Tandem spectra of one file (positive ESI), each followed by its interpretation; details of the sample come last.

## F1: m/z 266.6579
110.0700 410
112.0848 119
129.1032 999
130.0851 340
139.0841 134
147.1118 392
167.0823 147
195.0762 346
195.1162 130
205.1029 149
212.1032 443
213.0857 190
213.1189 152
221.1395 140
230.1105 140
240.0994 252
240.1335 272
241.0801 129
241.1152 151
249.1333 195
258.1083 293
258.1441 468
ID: Not annotated. RT = 0.8 min

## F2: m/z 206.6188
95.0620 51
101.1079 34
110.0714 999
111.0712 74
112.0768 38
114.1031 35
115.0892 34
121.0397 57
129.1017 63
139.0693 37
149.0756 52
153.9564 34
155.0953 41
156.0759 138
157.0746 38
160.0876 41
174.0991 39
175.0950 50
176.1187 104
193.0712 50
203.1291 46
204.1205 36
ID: Unassigned. RT = 0.8 min

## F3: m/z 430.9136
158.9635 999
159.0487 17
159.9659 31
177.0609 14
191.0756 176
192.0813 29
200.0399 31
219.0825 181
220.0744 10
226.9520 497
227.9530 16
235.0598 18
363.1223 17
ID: Probably not a sample metabolite as such: salt cluster ion, C6O6F9Na4+. Estimated probability 0.95. RT = 0.9 min

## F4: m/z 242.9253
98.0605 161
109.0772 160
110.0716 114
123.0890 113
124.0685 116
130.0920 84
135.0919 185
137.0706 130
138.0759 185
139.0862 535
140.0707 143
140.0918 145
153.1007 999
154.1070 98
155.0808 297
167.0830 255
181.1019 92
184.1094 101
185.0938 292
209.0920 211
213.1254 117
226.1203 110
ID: No confident match or formula. RT = 0.9 min

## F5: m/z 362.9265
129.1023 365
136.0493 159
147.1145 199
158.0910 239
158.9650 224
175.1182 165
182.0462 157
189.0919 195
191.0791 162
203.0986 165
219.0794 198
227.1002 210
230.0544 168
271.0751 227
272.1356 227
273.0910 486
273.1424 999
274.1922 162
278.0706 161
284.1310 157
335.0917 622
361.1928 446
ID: Probably not a sample metabolite as such: salt cluster ion, C5HO6F6Na4+. This scan alone may not settle the call. Estimated probability 0.94. RT = 1.0 min

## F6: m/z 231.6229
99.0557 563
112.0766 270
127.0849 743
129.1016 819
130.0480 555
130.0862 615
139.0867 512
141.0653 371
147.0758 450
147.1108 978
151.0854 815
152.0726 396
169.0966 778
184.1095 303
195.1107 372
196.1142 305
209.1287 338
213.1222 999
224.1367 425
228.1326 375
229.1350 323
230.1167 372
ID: Unknown. RT = 1.0 min

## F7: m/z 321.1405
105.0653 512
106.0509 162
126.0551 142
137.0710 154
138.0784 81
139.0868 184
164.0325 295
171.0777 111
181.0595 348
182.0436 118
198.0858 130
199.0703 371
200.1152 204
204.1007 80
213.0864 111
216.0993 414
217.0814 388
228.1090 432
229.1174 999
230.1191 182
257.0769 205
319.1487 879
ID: By mass alone: 137.0710 C7H9N2O+, 126.0551 C6H8NO2+, 105.0653 C3H9N2O2+. RT = 1.0 min

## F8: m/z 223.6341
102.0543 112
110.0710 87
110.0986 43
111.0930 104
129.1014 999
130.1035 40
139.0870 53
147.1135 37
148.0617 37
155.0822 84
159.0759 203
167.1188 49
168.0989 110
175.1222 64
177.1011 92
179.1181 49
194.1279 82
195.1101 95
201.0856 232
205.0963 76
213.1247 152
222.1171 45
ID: No annotation. RT = 1.0 min

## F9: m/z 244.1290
110.0705 211 C5H8N3+ loss of C5H10O4
112.0496 999 C4H6N3O+ loss of C6H12O3
121.0763 69 C7H9N2+ loss of C3H9NO4
129.1029 78
130.0484 796 C5H8NO3+ loss of C5H10N2O
130.0871 126
136.0968 104 C5H14NO3+ loss of C5H4N2O
137.0720 100
139.0850 94 C7H11N2O+ loss of C3H7NO3
147.0786 320 C8H9N3+•
153.1013 114 C8H13N2O+ loss of C2H5NO3
165.1048 235
175.1207 92
183.1134 70
185.0935 75
195.1129 160
198.0864 154 C8H12N3O3+ loss of C2H6O
207.1161 121
225.1229 83
226.1199 112
227.1058 147
244.1320 76
ID: Likely Pro-Gln, NC(=O)CCC(NC(=O)C1CCCN1)C(=O)O or a close isomer (C10H17N3O4, [M+H]+). Likely class: Carboxylic acids and derivatives. This scan alone may not settle the call. Estimated probability 0.72. RT = 1.0 min.
Structure candidates for C10H17N3O4 [M+H]+, most likely first: Pro-Gln, NC(=O)CCC(NC(=O)C1CCCN1)C(=O)O 0.41 | not listed 0.59

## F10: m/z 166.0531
95.0600 86
100.0366 50
102.0549 679 C4H8NO2+ loss of CH4OS
103.0158 86
110.0707 106
111.0709 42
120.0797 116
121.0300 168
121.0586 47
121.0763 56
122.0701 46
133.0778 47
134.0004 44
149.0259 999 C5H9O3S+ loss of NH3
150.0315 105
151.0240 162
ID: Ion formula probably C5H12NO3S+. This spectrum alone may not be enough to confirm it. Estimated probability 0.82. RT = 1.1 min.
Structure candidates for C5H11NO3S [M+H]+, most likely first: Methionine sulfoxide, C[S+]([O-])CCC(N)C(=O)O 0.38 | not listed 0.62

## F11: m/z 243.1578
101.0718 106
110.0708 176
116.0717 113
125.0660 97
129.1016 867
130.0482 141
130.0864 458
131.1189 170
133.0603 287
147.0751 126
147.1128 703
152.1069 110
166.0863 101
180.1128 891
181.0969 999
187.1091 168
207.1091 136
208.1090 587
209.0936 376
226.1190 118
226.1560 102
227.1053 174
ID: By mass alone: 110.0708 C5H8N3+. RT = 1.2 min

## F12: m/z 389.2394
129.1013 999 C6H13N2O+
130.1020 71
148.0608 71
152.1416 100
175.1178 96 C6H15N4O2+
193.0949 41
195.1138 43
197.1648 463 C11H21N2O+ loss of C6H12N2O5
198.1662 68
214.1924 117
222.1234 57
224.1756 82 C12H22N3O+ loss of C5H11NO5
225.1638 52
235.1205 42
240.1324 81 C11H18N3O3+ loss of C6H15NO3
242.1842 90 C12H24N3O2+ loss of C5H9NO4
252.1448 68
257.1607 43
261.1489 75
276.1575 41 C16H22NO3+ loss of CH11N3O3
387.2711 61
389.2399 155 C17H33N4O6+ (precursor)
ID: Tentatively Lys-Ile-Glu, CCC(C)C(NC(=O)C(N)CCCCN)C(=O)NC(CCC(=O)O)C(=O)O or a related isomer (C17H32N4O6, [M+H]+). Likely class: Polypeptides. Estimated probability 0.50. RT = 1.2 min.
Structure candidates for C17H32N4O6 [M+H]+, most likely first: Lys-Leu-Glu, CC(C)CC(NC(=O)C(N)CCCCN)C(=O)NC(CCC(=O)O)C(=O)O 0.08 | Lys-Ile-Glu, CCC(C)C(NC(=O)C(N)CCCCN)C(=O)NC(CCC(=O)O)C(=O)O 0.06 | not listed 0.86

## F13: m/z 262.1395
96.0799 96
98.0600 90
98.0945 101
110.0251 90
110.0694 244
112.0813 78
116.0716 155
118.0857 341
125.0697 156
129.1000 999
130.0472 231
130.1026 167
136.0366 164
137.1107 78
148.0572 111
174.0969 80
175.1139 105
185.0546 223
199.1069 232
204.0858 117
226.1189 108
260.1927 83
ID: Ion formula probably C10H20N3O5+. Another ion of the same compound would help confirm this. RT = 1.2 min

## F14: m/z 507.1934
102.0543 93 C4H8NO2+
130.0492 170 C5H8NO3+
140.0715 179
141.0665 43
148.0604 232 C5H10NO4+
158.0822 60
159.0736 53
167.0831 64
168.0633 69
185.0907 144 C8H13N2O3+
195.0751 105 C9H11N2O3+
203.1022 999 C8H15N2O4+
204.1053 114
213.0851 159 C9H13N2O4+
226.1507 43
231.0971 504 C9H15N2O5+
232.0996 59
241.0821 415
242.0865 48
259.0930 582 C13H13N3O3+•
277.1021 89 C10H17N2O7+
360.1370 79 C14H22N3O8+ loss of C5H9NO4
ID: Likely formula C19H30N4O12 ([M+H]+, ion C19H31N4O12+). Estimated probability 0.90. RT = 1.2 min.
Structure candidates for C19H30N4O12 [M+H]+, most likely first: CC(O)C(N)C(=O)NC(CCC(=O)O)C(=O)NC(CCC(=O)O)C(=O)NC(CCC(=O)O)C(=O)O (in silico) 0.13 | not listed 0.87

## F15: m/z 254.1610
98.0595 44 C5H8NO+ loss of C6H12N4O
110.0716 13
122.0954 18
125.0702 91 C6H9N2O+ loss of C5H11N3O
154.0729 14
166.1328 17
167.1174 238 C9H15N2O+ loss of C2H5N3O
168.1200 19
194.1286 103 C10H16N3O+ loss of CH4N2O
195.1123 999 C10H15N2O2+ loss of CH5N3
196.1158 137
197.1217 15
220.1058 11
254.1610 87 C11H20N5O2+ (precursor)
ID: Tentatively Verpacamide A, NC(N)=NCCCC1NC(=O)C2CCCN2C1=O or a related isomer (C11H19N5O2, [M+H]+). Likely class: Carboxylic acids and derivatives. Estimated probability 0.59. RT = 1.3 min.
Structure candidates for C11H19N5O2 [M+H]+, most likely first: Verpacamide A, NC(N)=NCCCC1NC(=O)C2CCCN2C1=O 0.59 | not listed 0.41

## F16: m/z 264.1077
96.0447 104 C5H6NO+ loss of C5H12O6
98.0620 97
100.0396 139 C4H6NO2+ loss of C6H12O5
102.0540 105 C4H8NO2+ loss of C6H10O5
129.1000 90
130.0501 263 C5H8NO3+ loss of C5H10O4
134.0487 69
136.0380 531 C7H6NO2+ loss of C3H12O5
142.0497 76 C6H8NO3+ loss of C4H10O4
148.0610 181
157.0628 89
164.0327 96 C8H6NO3+ loss of C2H12O4
167.0451 73
168.0653 337 C8H10NO3+ loss of C2H8O4
172.0576 77
175.0892 92
185.0555 311
186.0756 195 C8H12NO4+ loss of C2H6O3
204.0867 999 C8H14NO5+ loss of C2H4O2
205.0906 138
222.0965 71 C8H16NO6+ loss of C2H2O
228.0497 72
ID: Ion formula probably C10H18NO7+. Estimated probability 0.78. RT = 1.4 min

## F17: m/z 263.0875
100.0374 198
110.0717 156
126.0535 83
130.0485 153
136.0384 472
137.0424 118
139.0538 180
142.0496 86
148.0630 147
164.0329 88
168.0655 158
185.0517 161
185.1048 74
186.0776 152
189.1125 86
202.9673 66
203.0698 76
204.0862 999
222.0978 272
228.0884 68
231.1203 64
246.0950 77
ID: By mass alone: 142.0496 C6H8NO3+. Tentative formulas, best first: C9H15N2O7+ (48% of fragment height). RT = 1.4 min

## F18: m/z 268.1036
103.0570 52
106.0474 50
107.0663 47
110.0695 210
129.1028 50
133.0316 113
134.0797 45
136.0610 999 C5H6N5+ loss of C5H8O4
137.0472 295 C7H7NO2+•
138.0913 45 C8H12NO+ loss of C2H2N4O3
140.0748 46
150.0577 82
150.9580 63
177.0376 45
184.1180 54 C7H14N5O+ loss of C3O3
193.0936 193
199.0684 47
209.0878 45
210.1376 48
219.0201 88
222.9536 50
262.0513 54
ID: Tentatively Adenosine, Nc1ncnc2c1ncn2C1OC(CO)C(O)C1O or a related isomer (C10H13N5O4, [M+H]+). Likely class: Purine nucleosides. Estimated probability 0.55. RT = 1.5 min.
Structure candidates for C10H13N5O4 [M+H]+, most likely first: Adenosine, Nc1ncnc2c1ncn2C1OC(CO)C(O)C1O 0.25 | 2-(hydroxymethyl)-5-(2-imino-1H-purin-9-yl)oxolane-3,4-diol, N=c1nc2c(c[nH]1)ncn2C1OC(CO)C(O)C1O 0.05 | 2-(6-aminopurin-9-yl)-5-methoxyoxolane-3,4-diol, COC1OC(n2cnc3c(N)ncnc32)C(O)C1O 0.05 | 2-(6-aminopurin-9-yl)oxane-3,4,5-triol, Nc1ncnc2c1ncn2C1OCC(O)C(O)C1O 0.04 | not listed 0.61

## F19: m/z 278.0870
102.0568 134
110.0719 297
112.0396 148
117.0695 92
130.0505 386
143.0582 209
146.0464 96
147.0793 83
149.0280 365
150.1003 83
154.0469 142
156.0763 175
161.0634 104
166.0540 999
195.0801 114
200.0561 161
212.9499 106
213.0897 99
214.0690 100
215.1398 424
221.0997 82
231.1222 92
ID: Composition C10H16NO8+; not identified further. Another ion of the same compound would help confirm this. Some main peaks are unassigned, so the spectrum may be mixed. RT = 1.6 min

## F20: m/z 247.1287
95.0623 112
103.0569 86
110.0696 262
116.0682 85
118.0830 336
119.0907 100
129.1014 300 C6H13N2O+ loss of C4H6O4
136.0761 87
138.0901 196 C8H12NO+ loss of C2H7NO4
145.0771 98
151.0831 90
155.0815 89 C7H11N2O2+ loss of C3H8O3
168.0873 73
175.1219 123
178.1340 141
181.0929 83
183.1128 999 C9H15N2O2+ loss of CH2O2 + H2O
190.1053 75
195.1109 124
207.0892 112
229.1150 90
231.1192 128
ID: Ion formula probably C10H19N2O5+. Estimated probability 0.60. RT = 1.6 min.
Structure candidates for C10H18N2O5 [M+H]+, most likely first: 2,4-diacetamido-2,4,6-trideoxy-altrose, CC(=O)NC1C(C)OC(O)C(NC(C)=O)C1O 0.19 | gamma-glutamylvaline, CC(C)C(NC(=O)CCC(N)C(=O)O)C(=O)O 0.05 | COC(=O)C(C(C)O)N1C(=O)C(N)CCC1O (in silico) 0.03 | not listed 0.73

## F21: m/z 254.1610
98.0592 26
125.0706 84 C6H9N2O+ loss of C5H11N3O
167.1173 191 C9H15N2O+ loss of C2H5N3O
168.1211 16
194.1285 60 C10H16N3O+ loss of CH4N2O
195.1121 999 C10H15N2O2+ loss of CH5N3
196.1150 134
237.1334 14
254.1605 110 C11H20N5O2+ (precursor)
ID: Tentatively Verpacamide A, NC(N)=NCCCC1NC(=O)C2CCCN2C1=O or a related isomer (C11H19N5O2, [M+H]+). Likely class: Carboxylic acids and derivatives. Estimated probability 0.59. RT = 1.6 min.
Structure candidates for C11H19N5O2 [M+H]+, most likely first: Verpacamide A, NC(N)=NCCCC1NC(=O)C2CCCN2C1=O 0.59 | not listed 0.41

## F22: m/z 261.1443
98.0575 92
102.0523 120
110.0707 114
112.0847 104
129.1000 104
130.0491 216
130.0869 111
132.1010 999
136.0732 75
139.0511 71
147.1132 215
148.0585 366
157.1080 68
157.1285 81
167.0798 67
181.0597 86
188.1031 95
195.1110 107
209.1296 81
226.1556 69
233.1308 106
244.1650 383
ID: Ion formula probably C11H21N2O5+. This scan alone may not settle the call. RT = 1.6 min

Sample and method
Acquired on: maXis
Study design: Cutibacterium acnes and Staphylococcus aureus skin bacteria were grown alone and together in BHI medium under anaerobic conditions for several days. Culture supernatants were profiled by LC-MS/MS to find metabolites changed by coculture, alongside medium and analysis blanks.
Run type: medium control
Time: day 10
Medium: BHI broth, anaerobic
Extract: methanol-water (4:1)
Study: C.acnes and S.aureus BHI coculture
